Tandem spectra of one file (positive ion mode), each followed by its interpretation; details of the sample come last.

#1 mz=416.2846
over 10%: [89.0592 [C4H9O2+] 90.0624 133.0854 134.0889 177.1114 [C8H17O4+] 178.1151 372.2295]
up to 10%: [87.0434 107.0695 [C4H11O3+] 124.9566 131.9828 149.1939 371.2198 406.9401]
Interpretation: Likely formula C18H38O9 ([M+NH4]+, ion C18H42NO9+). Likely class: Organooxygen compounds. (p = 0.78). Retention 3.2 min.
Structure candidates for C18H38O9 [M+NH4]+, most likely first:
3,6,9,12,15,18,21,24-octaoxahexacosan-1-ol, CCOCCOCCOCCOCCOCCOCCOCCOCCO (0.48)
OCCOCCOCCOCCCCOCCOCCOCCOCCO (0.06)
none of these (0.46)

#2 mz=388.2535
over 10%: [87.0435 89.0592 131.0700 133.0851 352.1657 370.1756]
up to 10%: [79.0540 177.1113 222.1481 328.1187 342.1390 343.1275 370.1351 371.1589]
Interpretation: Best ion formula, uncertain: C16H38NO9+. This scan alone may not settle the call. Retention 2.9 min.

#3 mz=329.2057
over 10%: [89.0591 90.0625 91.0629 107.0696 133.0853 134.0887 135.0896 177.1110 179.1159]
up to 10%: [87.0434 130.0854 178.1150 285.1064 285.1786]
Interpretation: Low-mass fragments fit 107.0696 C4H11O3+, 89.0591 C4H9O2+, 87.0434 C4H7O2+. Possible markers: 89.0591 (polyethylene glycol unit). Retention 2.9 min.

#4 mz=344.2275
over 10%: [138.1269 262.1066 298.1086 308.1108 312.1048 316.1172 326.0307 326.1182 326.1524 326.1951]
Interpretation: Best ion formula, uncertain: C14H34NO8+. This scan alone may not settle the call. Retention 2.8 min.

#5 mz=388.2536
over 10%: [87.0440 [C4H7O2+] 89.0592 [C4H9O2+] 101.0590 [C5H9O2+] 103.0752 [C5H11O2+] 119.0337 [C4H7O4+] 131.0699 [C6H11O3+] 133.0854 145.0857 [C7H13O3+] 163.0966 [C7H15O4+] 207.1219 [C9H19O5+] 288.6992 349.1543 356.1569 370.1714]
Interpretation: Tentatively Octaethylene glycol, OCCOCCOCCOCCOCCOCCOCCOCCO (C16H34O9, [M+NH4]+). (p = 0.60). Retention 3.1 min.
Structure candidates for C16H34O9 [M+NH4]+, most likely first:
Octaethylene glycol, OCCOCCOCCOCCOCCOCCOCCOCCO (0.60)
2,2,3,3-tetramethoxy-1-(2,2,3,3-tetramethoxybutoxy)butane, COC(C)(OC)C(COCC(OC)(OC)C(C)(OC)OC)(OC)OC (0.07)
none of these (0.33)

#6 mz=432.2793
over 10%: [89.0591 [C4H9O2+] 133.0852 177.1113 [C8H17O4+]]
up to 10%: [87.0435 [C4H7O2+] 107.0696 [C4H11O3+] 131.0696 151.0956 221.1369 283.1738 415.2521 [C18H39O10+ loss of NH3]]
Interpretation: [M+NH4]+ of C18H38O10, probably Nonaethylene glycol, OCCOCCOCCOCCOCCOCCOCCOCCOCCO. Likely class: Organooxygen compounds. (p = 0.88). Retention 3.1 min.
Structure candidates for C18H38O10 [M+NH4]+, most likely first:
Nonaethylene glycol, OCCOCCOCCOCCOCCOCCOCCOCCOCCO (0.88)
none of these (0.12)

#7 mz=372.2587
over 10%: [89.0592 [C4H9O2+] 133.0854 177.1116 [C8H17O4+] 327.2004 [C14H31O8+ loss of C2H7N]]
up to 10%: [90.0625 103.0384 [C4H7O3+] 107.0697 [C4H11O3+] 134.0888 151.0962 195.1222 221.1373 239.1482 [C10H23O6+] 283.1741 [C12H27O7+ loss of C4H11NO] 328.2036]
Interpretation: Likely formula C16H34O8 ([M+NH4]+, ion C16H38NO8+). Likely class: Organooxygen compounds. (p = 0.87). Retention 3.0 min.
Structure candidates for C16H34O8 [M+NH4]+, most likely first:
CCOCCOCCOCCOCCOCCOCCOCCO (0.30)
CCC(O)COCCOCCOCCOCCOCCOCCO (0.05)
none of these (0.65)

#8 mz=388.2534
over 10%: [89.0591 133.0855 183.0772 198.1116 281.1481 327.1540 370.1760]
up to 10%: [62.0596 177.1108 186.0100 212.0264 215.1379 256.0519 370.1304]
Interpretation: Best ion formula, uncertain: C16H38NO9+. Retention 2.9 min.

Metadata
Source given for the study: environmental samples
Mass spectrometer: LTQ Orbitrap Elite
Sample: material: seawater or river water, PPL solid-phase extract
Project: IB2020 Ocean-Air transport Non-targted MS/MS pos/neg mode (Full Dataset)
